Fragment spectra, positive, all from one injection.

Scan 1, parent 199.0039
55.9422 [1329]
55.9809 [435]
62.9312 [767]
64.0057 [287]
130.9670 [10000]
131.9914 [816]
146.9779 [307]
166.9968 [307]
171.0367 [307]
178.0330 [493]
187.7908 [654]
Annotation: Reads as inorganic or metal-containing ion. tR 1.4 min.

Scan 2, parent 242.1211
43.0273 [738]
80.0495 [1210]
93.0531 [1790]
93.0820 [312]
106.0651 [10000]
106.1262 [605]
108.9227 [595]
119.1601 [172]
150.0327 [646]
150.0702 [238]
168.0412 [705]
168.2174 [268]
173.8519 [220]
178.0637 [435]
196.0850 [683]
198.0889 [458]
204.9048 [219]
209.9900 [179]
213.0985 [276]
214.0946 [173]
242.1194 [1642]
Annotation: Ion C12H20NO2S+, likely [M+H]+ of C12H19NO2S; structure open. This scan alone may not settle the call. tR 1.6 min.
Assigned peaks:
  80.0495 = C5H6N+
  106.0651 = C7H8N+
  242.1194 = precursor

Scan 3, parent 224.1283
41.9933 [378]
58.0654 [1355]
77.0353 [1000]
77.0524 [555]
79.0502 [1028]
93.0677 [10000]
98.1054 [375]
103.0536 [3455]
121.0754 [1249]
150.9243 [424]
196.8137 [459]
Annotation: Ion formula C12H18NO3+; adduct and structure open. This scan alone may not settle the call. Some main peaks are unassigned, so the spectrum may be mixed. tR 1.6 min.

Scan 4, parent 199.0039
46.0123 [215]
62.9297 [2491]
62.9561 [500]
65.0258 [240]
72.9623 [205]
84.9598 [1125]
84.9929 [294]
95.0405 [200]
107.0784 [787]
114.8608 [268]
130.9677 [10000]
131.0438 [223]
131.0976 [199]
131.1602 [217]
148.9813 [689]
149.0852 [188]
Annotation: Reads as inorganic or metal-containing ion. tR 1.7 min.

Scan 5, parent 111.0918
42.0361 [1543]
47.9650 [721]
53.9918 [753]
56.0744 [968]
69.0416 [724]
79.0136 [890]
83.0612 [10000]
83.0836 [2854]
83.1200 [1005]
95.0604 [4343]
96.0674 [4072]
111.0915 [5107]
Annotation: Ion formula C6H11N2+; adduct and structure open. This scan alone may not settle the call. tR 1.7 min.

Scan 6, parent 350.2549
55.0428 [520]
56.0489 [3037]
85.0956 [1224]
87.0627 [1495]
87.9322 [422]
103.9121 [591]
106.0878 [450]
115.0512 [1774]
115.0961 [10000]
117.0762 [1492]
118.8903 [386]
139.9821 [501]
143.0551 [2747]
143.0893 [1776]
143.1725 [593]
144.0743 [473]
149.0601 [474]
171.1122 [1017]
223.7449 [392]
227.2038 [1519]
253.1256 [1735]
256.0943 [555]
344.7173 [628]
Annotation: Fragments with one fitting formula: 171.1122 C8H15N2O2+, 56.0489 C3H6N+. No confident formula. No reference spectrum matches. tR 1.6 min.

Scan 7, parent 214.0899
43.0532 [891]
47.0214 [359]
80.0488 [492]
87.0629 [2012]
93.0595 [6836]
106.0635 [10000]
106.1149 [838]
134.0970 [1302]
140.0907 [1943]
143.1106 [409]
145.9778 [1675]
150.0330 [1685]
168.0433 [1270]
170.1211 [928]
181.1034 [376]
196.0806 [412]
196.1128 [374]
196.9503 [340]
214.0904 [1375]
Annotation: Ion formula C10H16NO2S+; adduct and structure open. This scan alone may not settle the call. Some main peaks are unassigned, so the spectrum may be mixed. tR 1.5 min.

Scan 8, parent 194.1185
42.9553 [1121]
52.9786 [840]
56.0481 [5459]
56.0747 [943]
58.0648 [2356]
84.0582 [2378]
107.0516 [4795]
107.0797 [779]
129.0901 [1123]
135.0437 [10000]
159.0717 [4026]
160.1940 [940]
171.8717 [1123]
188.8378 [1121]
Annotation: Ion formula C11H16NO2+; adduct and structure open. This scan alone may not settle the call. tR 1.4 min.

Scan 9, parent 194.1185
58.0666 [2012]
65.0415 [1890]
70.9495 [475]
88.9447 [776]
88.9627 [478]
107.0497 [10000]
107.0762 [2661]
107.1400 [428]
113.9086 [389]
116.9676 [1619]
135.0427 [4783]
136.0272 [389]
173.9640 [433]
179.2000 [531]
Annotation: Ion formula C11H16NO2+; adduct and structure open. This scan alone may not settle the call. tR 1.7 min.

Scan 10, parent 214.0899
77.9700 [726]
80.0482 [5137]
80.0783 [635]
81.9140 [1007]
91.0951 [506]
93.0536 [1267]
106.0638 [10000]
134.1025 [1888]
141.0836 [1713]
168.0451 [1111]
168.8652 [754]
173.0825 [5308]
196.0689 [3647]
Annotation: Ion formula probably C10H16NO2S+. This scan alone may not settle the call. tR 1.4 min.

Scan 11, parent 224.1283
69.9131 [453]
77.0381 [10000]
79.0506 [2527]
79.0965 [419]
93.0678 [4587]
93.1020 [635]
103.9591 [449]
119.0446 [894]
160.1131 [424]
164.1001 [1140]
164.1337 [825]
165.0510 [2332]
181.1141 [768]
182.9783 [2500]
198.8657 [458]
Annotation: Ion formula C12H18NO3+; adduct and structure open. Some main peaks are unassigned, so the spectrum may be mixed. tR 1.7 min.

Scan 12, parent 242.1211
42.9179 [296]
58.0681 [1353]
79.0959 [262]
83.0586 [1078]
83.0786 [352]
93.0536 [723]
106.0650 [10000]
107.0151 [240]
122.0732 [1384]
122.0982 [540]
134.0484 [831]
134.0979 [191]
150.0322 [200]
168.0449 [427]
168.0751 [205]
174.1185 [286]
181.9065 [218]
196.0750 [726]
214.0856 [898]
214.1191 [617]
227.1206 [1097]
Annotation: Ion C12H20NO2S+, likely [M+H]+ of C12H19NO2S; structure open. This scan alone may not settle the call. tR 1.5 min.
Assigned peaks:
  106.0650 = C7H8N+

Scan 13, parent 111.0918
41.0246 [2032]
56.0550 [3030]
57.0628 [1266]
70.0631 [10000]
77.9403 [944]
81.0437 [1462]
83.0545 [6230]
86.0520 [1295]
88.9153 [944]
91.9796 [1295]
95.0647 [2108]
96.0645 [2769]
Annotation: Ion formula probably C6H11N2+. Some main peaks are unassigned, so the spectrum may be mixed. tR 1.5 min.

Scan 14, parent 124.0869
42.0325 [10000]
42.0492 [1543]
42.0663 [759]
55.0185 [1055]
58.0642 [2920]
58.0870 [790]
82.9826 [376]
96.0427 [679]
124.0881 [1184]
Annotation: Ion formula C6H10N3+; adduct and structure open. This scan alone may not settle the call. tR 1.6 min.

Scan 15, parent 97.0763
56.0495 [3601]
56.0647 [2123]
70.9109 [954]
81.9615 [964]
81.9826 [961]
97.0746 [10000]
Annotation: Ion formula C5H9N2+; adduct and structure open. This scan alone may not settle the call. tR 1.5 min.

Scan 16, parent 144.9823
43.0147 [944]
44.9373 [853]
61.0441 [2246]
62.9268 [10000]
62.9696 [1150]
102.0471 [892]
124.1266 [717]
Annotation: Reads as inorganic or metal-containing ion. This scan alone may not settle the call. tR 1.6 min.

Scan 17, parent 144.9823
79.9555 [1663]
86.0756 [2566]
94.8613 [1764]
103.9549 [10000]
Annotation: Reads as inorganic or metal-containing ion. tR 1.7 min.

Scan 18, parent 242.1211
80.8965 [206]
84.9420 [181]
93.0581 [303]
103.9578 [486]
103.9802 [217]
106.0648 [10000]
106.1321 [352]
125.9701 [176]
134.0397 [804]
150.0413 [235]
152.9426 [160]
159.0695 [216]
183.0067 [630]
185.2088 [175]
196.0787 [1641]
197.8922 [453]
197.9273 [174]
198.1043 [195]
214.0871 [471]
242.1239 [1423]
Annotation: Ion C12H20NO2S+, likely [M+H]+ of C12H19NO2S; structure open. This scan alone may not settle the call. tR 1.7 min.
Assigned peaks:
  106.0648 = C7H8N+
  196.0787 = C10H14NOS+

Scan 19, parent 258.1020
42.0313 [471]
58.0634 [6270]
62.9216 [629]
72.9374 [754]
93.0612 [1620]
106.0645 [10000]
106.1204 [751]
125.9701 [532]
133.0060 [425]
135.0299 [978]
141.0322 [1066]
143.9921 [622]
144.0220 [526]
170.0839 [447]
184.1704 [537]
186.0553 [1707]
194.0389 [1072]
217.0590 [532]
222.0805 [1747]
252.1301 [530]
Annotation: Losses from the precursor: 2 H2O to 222.0805. Fragments with one fitting formula: 106.0645 C7H8N+. No confident formula. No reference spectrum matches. tR 1.7 min.

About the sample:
Source: Mus musculus
Sample: method: Q-TOF positive mode, MS/MS, CSH column
Title: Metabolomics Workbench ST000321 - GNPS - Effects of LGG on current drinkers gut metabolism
